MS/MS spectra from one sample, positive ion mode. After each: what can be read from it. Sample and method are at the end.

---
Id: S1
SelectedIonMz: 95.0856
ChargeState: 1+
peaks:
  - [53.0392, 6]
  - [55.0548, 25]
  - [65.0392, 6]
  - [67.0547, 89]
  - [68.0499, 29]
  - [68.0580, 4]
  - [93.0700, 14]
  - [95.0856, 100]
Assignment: Precursor loses C2H4 to 67.0547. Fragments with one fitting formula: 93.0700 C7H9+. RT = 0.1 min Collision energy 30.

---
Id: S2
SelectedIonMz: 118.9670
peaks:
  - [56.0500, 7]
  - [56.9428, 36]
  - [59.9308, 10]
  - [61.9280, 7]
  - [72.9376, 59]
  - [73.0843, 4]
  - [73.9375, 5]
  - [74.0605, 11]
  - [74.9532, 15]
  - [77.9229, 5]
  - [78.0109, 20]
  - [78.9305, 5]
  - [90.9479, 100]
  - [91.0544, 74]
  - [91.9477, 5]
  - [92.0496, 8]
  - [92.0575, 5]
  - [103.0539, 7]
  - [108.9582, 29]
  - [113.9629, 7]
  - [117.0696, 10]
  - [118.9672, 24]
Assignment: Reads as inorganic or metal-containing ion. Estimated probability 0.80. The spectrum may be mixed. RT = 0.2 min Collision energy 30.

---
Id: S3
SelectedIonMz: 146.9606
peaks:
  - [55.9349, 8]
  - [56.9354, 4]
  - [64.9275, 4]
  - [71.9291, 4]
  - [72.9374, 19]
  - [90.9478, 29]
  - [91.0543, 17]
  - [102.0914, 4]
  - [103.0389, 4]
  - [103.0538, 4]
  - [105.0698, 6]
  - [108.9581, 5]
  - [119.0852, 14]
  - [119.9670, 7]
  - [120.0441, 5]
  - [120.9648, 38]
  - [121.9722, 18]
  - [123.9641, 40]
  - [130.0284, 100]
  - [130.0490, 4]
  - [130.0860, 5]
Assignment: Unassigned. RT = 0.3 min Collision energy 30.

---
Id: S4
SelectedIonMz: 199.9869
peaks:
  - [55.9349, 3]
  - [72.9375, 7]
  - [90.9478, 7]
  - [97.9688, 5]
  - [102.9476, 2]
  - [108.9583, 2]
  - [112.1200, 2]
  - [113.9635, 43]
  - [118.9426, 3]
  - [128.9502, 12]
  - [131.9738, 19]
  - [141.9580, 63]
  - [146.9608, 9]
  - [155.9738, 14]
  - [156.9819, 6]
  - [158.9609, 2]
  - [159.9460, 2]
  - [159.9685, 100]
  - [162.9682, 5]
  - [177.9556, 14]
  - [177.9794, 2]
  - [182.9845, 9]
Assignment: Reads as inorganic or metal-containing ion. Estimated probability 0.80. RT = 0.5 min Collision energy 30.

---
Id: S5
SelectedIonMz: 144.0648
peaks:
  - [56.9426, 6]
  - [58.9431, 11]
  - [70.0656, 8, "C4H8N+ loss of C2H2O3"]
  - [71.0495, 37, "C4H7O+ loss of C2H3NO2"]
  - [72.9375, 5]
  - [75.9456, 6]
  - [81.0338, 8, "C5H5O+ loss of CH5NO2"]
  - [85.0287, 9, "C4H5O2+ loss of C2H5NO"]
  - [90.9477, 7]
  - [98.0601, 51, "C5H8NO+ loss of CH2O2"]
  - [98.0965, 12]
  - [99.0441, 100, "C5H7O2+ loss of CH3NO"]
  - [114.9560, 11]
  - [115.9639, 9]
  - [116.9716, 97]
  - [117.9797, 41]
  - [120.9643, 7]
  - [121.9657, 9]
  - [127.0387, 27, "C6H7O3+ loss of NH3"]
  - [132.9661, 10]
  - [134.9734, 7]
  - [144.0648, 25, "C6H10NO3+ (precursor)"]
Assignment: Likely formula C6H9NO3 ([M+H]+, ion C6H10NO3+). This scan alone may not settle the call. Estimated probability 0.73. The spectrum may be mixed. RT = 0.5 min Collision energy 30.

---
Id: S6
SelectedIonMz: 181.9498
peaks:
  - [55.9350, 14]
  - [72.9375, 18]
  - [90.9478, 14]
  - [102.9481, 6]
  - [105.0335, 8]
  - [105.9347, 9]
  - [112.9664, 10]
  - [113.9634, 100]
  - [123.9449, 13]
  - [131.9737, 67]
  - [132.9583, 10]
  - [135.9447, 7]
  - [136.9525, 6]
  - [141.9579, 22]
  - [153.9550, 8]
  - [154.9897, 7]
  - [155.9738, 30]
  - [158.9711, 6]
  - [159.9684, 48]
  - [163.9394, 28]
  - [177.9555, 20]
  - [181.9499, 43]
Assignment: Reads as inorganic or metal-containing ion. Estimated probability 0.80. RT = 0.5 min Collision energy 30.

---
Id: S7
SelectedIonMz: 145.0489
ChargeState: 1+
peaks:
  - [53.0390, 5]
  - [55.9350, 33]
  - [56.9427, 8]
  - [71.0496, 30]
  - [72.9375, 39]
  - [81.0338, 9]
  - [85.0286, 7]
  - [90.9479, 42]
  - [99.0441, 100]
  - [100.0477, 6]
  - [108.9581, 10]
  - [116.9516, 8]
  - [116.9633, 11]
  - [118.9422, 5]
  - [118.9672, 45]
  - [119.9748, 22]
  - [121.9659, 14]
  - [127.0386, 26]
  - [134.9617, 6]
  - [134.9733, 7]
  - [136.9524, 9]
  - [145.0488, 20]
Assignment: Composition C6H9O4+; not identified further. Some main peaks are unassigned, so the spectrum may be mixed. RT = 0.6 min Collision energy 30.

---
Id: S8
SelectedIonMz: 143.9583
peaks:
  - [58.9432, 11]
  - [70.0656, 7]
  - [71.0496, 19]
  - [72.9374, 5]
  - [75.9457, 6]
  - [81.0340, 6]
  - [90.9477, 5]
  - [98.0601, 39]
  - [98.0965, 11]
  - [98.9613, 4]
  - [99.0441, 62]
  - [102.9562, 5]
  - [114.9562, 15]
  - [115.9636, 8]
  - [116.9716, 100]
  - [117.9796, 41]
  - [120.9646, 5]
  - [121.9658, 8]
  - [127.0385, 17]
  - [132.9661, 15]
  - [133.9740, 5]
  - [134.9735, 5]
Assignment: Reads as inorganic or metal-containing ion. Estimated probability 0.80. The spectrum may be mixed. RT = 0.8 min Collision energy 30.

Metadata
Source: Homo sapiens
Material: colorectal cancer cells
Treatment: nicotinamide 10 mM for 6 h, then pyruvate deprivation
Method: positive mode, HSS T3 reversed phase
Strain: RKO
Time: 72 h pyruvate deprivation
Run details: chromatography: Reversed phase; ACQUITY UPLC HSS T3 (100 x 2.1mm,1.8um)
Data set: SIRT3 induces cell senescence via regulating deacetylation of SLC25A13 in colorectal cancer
